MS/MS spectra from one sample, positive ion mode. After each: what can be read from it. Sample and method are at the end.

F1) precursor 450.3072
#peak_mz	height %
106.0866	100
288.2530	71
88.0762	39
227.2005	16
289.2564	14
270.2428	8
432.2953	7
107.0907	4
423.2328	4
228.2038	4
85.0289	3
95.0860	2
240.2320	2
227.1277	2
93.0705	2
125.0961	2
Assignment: Ion C22H44NO8+, likely [M+H]+ of C22H43NO8; structure open. (p = 0.83). RT = 4.3 min.
Annotated peaks: 88.0762 = C4H10NO+ | 106.0866 = C4H12NO2+ | 227.2005 = C14H27O2+ | 270.2428 = C16H32NO2+ | 288.2530 = C16H34NO3+ | 432.2953 = C22H42NO7+ (H2O lost)
Candidates for C22H43NO8 [M+H]+, with the chance of each: CCCCCCCCCCCC(=O)N(CCO)CCOC1OC(CO)C(O)C(O)C1O (in silico): 0.15 | none of these: 0.85

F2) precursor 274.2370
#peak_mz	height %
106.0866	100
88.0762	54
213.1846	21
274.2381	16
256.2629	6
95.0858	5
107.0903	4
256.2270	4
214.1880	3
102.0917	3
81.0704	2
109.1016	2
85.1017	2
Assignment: Tentatively N,N-bis(2-hydroxyethyl)undecanamide, CCCCCCCCCCC(=O)N(CCO)CCO or a related isomer (C15H31NO3, [M+H]+). Likely class: Fatty Acyls. (p = 0.65). RT = 4.6 min.
Annotated peaks: 88.0762 = C4H10NO+ | 95.0858 = C7H11+ | 106.0866 = C4H12NO2+ | 213.1846 = C13H25O2+ (C2H7NO lost) | 274.2381 = C15H32NO3+ precursor
Candidates for C15H31NO3 [M+H]+, with the chance of each: N,N-bis(2-hydroxyethyl)undecanamide, CCCCCCCCCCC(=O)N(CCO)CCO: 0.65 | none of these: 0.35

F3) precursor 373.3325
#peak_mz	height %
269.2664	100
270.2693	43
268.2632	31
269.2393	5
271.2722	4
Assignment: Best ion formula, uncertain: C21H43N2O3+. The selected precursor is its M+2 isotope peak. RT = 4.9 min

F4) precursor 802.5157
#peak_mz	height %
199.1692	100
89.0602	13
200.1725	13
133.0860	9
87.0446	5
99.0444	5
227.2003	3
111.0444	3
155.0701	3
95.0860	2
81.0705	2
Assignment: Fragments with one fitting formula: 133.0860 C6H13O3+, 89.0602 C4H9O2+. RT = 5.1 min

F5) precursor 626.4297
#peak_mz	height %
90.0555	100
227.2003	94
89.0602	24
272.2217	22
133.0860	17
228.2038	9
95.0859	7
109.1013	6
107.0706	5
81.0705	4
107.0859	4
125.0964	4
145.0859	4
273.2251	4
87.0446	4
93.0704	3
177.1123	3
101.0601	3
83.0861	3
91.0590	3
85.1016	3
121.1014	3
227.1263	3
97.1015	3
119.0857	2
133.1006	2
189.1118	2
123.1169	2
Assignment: Fragments with one fitting formula: 133.0860 C6H13O3+, 109.1013 C8H13+, 95.0859 C7H11+, 90.0555 C3H8NO2+, 89.0602 C4H9O2+. RT = 5.2 min

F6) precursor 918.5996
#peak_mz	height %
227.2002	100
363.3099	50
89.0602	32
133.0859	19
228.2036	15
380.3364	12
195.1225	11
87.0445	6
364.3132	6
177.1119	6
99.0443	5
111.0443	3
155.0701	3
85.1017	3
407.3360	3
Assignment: Best ion formula, uncertain: C44H88NO18+. Another ion of the same compound would help confirm this. (p = 0.61). RT = 5.3 min.
Annotated peaks: 87.0445 = C4H7O2+ | 89.0602 = C4H9O2+ | 99.0443 = C5H7O2+ | 133.0859 = C6H13O3+ | 177.1119 = C8H17O4+ | 195.1225 = C8H19O5+ | 227.2002 = C14H27O2+ | 363.3099 = C20H43O5+

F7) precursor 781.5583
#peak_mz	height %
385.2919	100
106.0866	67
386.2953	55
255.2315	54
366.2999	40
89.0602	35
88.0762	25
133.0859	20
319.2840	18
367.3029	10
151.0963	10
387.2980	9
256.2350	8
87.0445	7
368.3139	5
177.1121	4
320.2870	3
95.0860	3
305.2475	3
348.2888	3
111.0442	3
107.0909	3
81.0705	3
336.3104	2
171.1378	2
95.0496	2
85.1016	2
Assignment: Fragments with one fitting formula: 133.0859 C6H13O3+, 106.0866 C4H12NO2+, 89.0602 C4H9O2+, 88.0762 C4H10NO+, 87.0445 C4H7O2+. RT = 5.3 min

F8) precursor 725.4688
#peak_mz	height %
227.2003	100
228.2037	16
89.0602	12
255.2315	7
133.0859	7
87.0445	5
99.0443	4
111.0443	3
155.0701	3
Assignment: Best ion formula, uncertain: C36H69O14+. (p = 0.65). RT = 5.3 min.
Annotated peaks: 87.0445 = C4H7O2+ | 89.0602 = C4H9O2+ | 99.0443 = C5H7O2+ | 133.0859 = C6H13O3+ | 227.2003 = C14H27O2+ | 255.2315 = C16H31O2+
Candidates for C36H68O14 [M+H]+, with the chance of each: CCCCCCCCCCCC(=O)OCCOCCOCCOCCOCCOCCOCCOCCOCCOC(=O)CCCCC(=O)O: 0.13 | none of these: 0.87

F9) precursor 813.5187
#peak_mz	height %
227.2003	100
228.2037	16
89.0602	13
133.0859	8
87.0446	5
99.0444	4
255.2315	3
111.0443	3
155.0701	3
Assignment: Best ion formula, uncertain: C38H78NaO16+. Another ion of the same compound would help confirm this. (p = 0.55). RT = 5.3 min.
Annotated peaks: 87.0446 = C4H7O2+ | 89.0602 = C4H9O2+ | 99.0444 = C5H7O2+ | 133.0859 = C6H13O3+ | 227.2003 = C14H27O2+

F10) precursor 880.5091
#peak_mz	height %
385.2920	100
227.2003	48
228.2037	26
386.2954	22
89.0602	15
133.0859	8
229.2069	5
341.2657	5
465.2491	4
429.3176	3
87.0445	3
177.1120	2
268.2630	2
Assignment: Fragments with one fitting formula: 133.0859 C6H13O3+, 89.0602 C4H9O2+. RT = 5.3 min

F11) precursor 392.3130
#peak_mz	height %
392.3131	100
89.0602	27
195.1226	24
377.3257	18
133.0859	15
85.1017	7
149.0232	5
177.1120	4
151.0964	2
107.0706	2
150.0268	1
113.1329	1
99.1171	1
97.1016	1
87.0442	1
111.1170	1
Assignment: Probably FA 18:1 amide of diethanolamine, C22H43NO3, as [M+Na]+. Another ion of the same compound would help confirm this. (p = 0.82). RT = 5.6 min.
Annotated peaks: 85.1017 = C6H13+ | 107.0706 = C4H11O3+ | 392.3131 = C22H43NNaO3+ precursor

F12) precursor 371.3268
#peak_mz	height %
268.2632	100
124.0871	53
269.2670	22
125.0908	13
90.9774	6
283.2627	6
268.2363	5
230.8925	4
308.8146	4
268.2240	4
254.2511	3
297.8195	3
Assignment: Best ion formula, uncertain: C21H43N2O3+. (p = 0.90). RT = 7.8 min.
Annotated peaks: 268.2632 = C17H34NO+ | 283.2627 = C18H35O2+ (C3H8N2O lost)

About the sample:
Listed for the study as a whole: Homo sapiens, environmental samples
Mass spectrometer: Orbitrap (Q-Exactive)
Study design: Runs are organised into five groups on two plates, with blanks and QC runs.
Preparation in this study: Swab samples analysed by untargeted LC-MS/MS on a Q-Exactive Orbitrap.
Sample metadata: material: swab
MassIVE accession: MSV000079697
